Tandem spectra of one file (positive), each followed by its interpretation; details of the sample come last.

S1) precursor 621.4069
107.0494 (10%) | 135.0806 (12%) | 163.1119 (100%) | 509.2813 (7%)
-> Candidate ion formulas, none certain: C39H58O4P+, score 0.17. It comes off at 50.2 min.

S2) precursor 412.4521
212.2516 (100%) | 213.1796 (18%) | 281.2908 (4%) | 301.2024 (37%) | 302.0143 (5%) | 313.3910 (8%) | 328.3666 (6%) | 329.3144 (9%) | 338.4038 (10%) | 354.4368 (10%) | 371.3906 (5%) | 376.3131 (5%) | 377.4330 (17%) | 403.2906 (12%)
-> Ion formula probably C27H58NO+. It comes off at 52.6 min.

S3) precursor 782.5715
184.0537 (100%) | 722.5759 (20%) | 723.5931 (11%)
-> Ion formula probably C44H81NO8P+. A better scan would help confirm this. It comes off at 53.7 min.

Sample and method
Species: Homo sapiens
Mass spectrometer: LTQ Orbitrap Velos
Preparation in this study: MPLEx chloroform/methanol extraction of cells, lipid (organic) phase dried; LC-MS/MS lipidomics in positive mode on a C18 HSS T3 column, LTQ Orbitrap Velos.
Run details: material: primary lung fibroblasts; time: 12 h; method: lipidomics LC-MS/MS, HSST3 column, positive mode; treatment: mock infection (control)
Title: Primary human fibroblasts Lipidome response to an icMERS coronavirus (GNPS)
